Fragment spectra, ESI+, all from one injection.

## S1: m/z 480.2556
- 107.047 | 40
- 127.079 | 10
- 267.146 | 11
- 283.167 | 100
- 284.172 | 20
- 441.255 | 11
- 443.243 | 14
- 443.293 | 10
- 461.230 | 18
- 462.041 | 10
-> Likely OCC1OC(OC(CCCCc2ccc(O)cc2)CCc2ccc(O)cc2)C(O)C(O)C1O or a close isomer (C25H34O8, [M+NH4]+). A better scan would help confirm this. Elutes at 3.7 min.
Peak formulas, by exact mass: 107.047 = C7H7O+ | 283.167 = C19H23O2+
Chance of each structure for C25H34O8 [M+NH4]+: OCC1OC(OC(CCCCc2ccc(O)cc2)CCc2ccc(O)cc2)C(O)C(O)C1O: 0.47 | OCC1OC(Oc2ccc(CCCCC(O)CCc3ccc(O)cc3)cc2)C(O)C(O)C1O: 0.03 | not listed: 0.50

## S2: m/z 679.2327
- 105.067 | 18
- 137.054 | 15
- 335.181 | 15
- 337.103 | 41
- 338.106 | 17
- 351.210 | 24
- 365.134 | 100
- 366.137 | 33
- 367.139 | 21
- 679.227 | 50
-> Best ion formula, uncertain: C34H40NaO13+. Another ion of the same compound would help confirm this. Elutes at 3.7 min.

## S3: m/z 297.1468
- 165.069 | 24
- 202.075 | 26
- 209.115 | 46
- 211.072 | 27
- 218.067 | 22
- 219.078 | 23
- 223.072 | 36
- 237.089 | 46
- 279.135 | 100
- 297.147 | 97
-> Best ion formula, uncertain: C19H21O3+. A better scan would help confirm this. Elutes at 3.8 min.
Peak formulas, by exact mass: 165.069 = C13H9+ | 209.115 = C12H17O3+ (loss of C7H4) | 211.072 = C14H11O2+ (loss of C5H10O) | 219.078 = C16H11O+ (loss of C3H10O2) | 223.072 = C15H11O2+ (loss of C4H10O) | 237.089 = C16H13O2+ (loss of C3H8O) | 279.135 = C19H19O2+ (loss of H2O) | 297.147 = C19H21O3+ precursor

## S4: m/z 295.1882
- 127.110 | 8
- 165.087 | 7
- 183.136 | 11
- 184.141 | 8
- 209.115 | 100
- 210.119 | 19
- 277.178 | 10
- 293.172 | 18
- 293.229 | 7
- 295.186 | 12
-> Likely formula C17H26O4 ([M+H]+, ion C17H27O4+). A better scan would help confirm this. Elutes at 3.8 min.
Peak formulas, by exact mass: 127.110 = C8H15O+ | 183.136 = C11H19O2+ | 209.115 = C12H17O3+ (loss of C5H10O) | 277.178 = C17H25O3+ (loss of H2O) | 295.186 = C17H27O4+ precursor

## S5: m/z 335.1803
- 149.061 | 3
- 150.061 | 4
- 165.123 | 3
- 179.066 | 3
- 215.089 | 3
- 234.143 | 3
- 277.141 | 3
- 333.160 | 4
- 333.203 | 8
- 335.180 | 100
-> Best ion formula, uncertain: C17H28NaO5+. Another ion of the same compound would help confirm this. Elutes at 3.8 min.

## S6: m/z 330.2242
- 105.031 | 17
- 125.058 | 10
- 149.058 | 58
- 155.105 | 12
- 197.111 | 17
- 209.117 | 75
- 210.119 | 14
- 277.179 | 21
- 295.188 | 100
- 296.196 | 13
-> Best ion formula, uncertain: C17H32NO5+. Elutes at 3.8 min.
Peak formulas, by exact mass: 125.058 = C7H9O2+ | 149.058 = C9H9O2+ | 155.105 = C9H15O2+ | 277.179 = C17H25O3+ (loss of 2 H2O + NH3) | 295.188 = C17H27O4+ (loss of H2O + NH3)

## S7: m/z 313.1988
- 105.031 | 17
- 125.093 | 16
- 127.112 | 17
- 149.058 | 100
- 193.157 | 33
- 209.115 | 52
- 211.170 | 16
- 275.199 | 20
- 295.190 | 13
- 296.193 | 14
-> Tentatively Arteether, CCOC1OC2OC3(C)CCC4C(C)CCC(C1C)C24OO3 (C17H28O5, [M+H]+). A better scan would help confirm this. Elutes at 3.8 min.
Peak formulas, by exact mass: 127.112 = C8H15O+ | 149.058 = C9H9O2+ | 193.157 = C13H21O+ | 209.115 = C12H17O3+ | 211.170 = C13H23O2+ | 295.190 = C17H27O4+ (loss of H2O)
Chance of each structure for C17H28O5 [M+H]+: Arteether, CCOC1OC2OC3(C)CCC4C(C)CCC(C1C)C24OO3: 0.52 | not listed: 0.48

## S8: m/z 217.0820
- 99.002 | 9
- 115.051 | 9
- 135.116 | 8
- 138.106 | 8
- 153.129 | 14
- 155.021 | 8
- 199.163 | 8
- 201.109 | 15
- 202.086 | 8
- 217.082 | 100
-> Composition C11H14NaO3+; not identified further. Another ion of the same compound would help confirm this. Elutes at 3.8 min.

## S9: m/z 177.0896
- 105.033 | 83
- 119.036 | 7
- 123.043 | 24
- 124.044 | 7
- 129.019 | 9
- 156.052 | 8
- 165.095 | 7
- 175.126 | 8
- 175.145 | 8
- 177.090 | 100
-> Composition C11H13O2+; not identified further. A better scan would help confirm this. Elutes at 3.9 min.
Peak formulas, by exact mass: 105.033 = C7H5O+ (loss of C4H8O) | 123.043 = C7H7O2+ (loss of C4H6) | 177.090 = C11H13O2+ precursor

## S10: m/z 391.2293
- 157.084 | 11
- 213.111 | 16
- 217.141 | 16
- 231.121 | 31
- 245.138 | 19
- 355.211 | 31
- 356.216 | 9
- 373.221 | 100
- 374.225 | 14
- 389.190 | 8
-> Best ion formula, uncertain: C19H35O8+. Elutes at 3.9 min.
Peak formulas, by exact mass: 157.084 = C8H13O3+ | 213.111 = C11H17O4+ | 217.141 = C11H21O4+ | 231.121 = C11H19O5+ | 245.138 = C12H21O5+ | 355.211 = C19H31O6+ (loss of 2 H2O) | 373.221 = C19H33O7+ (loss of H2O)

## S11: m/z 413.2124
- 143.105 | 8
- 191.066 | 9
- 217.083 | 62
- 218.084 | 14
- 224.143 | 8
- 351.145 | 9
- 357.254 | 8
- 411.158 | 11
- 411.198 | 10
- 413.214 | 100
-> Best ion formula, uncertain: C19H34NaO8+. Elutes at 3.9 min.
Peak formulas, by exact mass: 143.105 = C8H15O2+ | 191.066 = C9H12NaO3+ | 413.214 = C19H34NaO8+ precursor

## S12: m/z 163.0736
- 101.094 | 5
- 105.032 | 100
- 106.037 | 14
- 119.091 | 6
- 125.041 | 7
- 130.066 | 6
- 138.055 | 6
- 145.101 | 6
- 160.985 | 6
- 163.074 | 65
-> Likely formula C10H10O2 ([M+H]+, ion C10H11O2+). A better scan would help confirm this. Elutes at 3.9 min.
Peak formulas, by exact mass: 105.032 = C7H5O+ (loss of C3H6O) | 163.074 = C10H11O2+ precursor
Chance of each structure for C10H10O2 [M+H]+: Benzoylacetone, CC(=O)CC(=O)c1ccccc1: 0.31 | Allyl benzoate, C=CCOC(=O)c1ccccc1: 0.08 | not listed: 0.61

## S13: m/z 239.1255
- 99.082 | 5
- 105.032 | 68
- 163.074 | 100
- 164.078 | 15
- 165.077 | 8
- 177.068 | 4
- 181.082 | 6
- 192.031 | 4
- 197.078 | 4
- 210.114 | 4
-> Likely formula C13H18O4 ([M+H]+, ion C13H19O4+). Likely class: Benzene and substituted derivatives. A better scan would help confirm this. Elutes at 3.9 min.
Peak formulas, by exact mass: 99.082 = C6H11O+ | 105.032 = C7H5O+ | 163.074 = C10H11O2+ (loss of C3H8O2) | 197.078 = C10H13O4+ (loss of C3H6)
Chance of each structure for C13H18O4 [M+H]+: 1-(2-hydroxypropoxy)propan-2-yl benzoate, CC(O)COCC(C)OC(=O)c1ccccc1: 0.29 | 3-(3-hydroxypropoxy)propyl benzoate, O=C(OCCCOCCCO)c1ccccc1: 0.10 | 2-(2-hydroxypropoxy)propyl benzoate, CC(O)COC(C)COC(=O)c1ccccc1: 0.05 | 1-(1-hydroxypropan-2-yloxy)propan-2-yl benzoate, CC(CO)OCC(C)OC(=O)c1ccccc1: 0.05 | 2-(1-hydroxypropan-2-yloxy)propyl benzoate, CC(CO)OC(C)COC(=O)c1ccccc1: 0.03 | not listed: 0.48

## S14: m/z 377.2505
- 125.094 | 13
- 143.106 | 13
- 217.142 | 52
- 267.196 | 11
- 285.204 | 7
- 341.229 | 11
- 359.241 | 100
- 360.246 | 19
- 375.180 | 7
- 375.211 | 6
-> Best ion formula, uncertain: C19H37O7+. Elutes at 3.9 min.
Peak formulas, by exact mass: 125.094 = C8H13O+ | 143.106 = C8H15O2+ | 217.142 = C11H21O4+ | 267.196 = C16H27O3+ | 285.204 = C16H29O4+ (loss of C3H8O3) | 341.229 = C19H33O5+ (loss of 2 H2O) | 359.241 = C19H35O6+ (loss of H2O)

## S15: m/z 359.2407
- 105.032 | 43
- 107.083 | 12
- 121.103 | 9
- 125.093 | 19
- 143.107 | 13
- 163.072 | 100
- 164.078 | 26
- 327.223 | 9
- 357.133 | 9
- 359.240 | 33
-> Best ion formula, uncertain: C19H35O6+. Another ion of the same compound would help confirm this. Much of the strong signal is not assigned to this ion. Elutes at 3.9 min.

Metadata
Organism: Homo sapiens
Instrument: maXis
Material: skin swab
Data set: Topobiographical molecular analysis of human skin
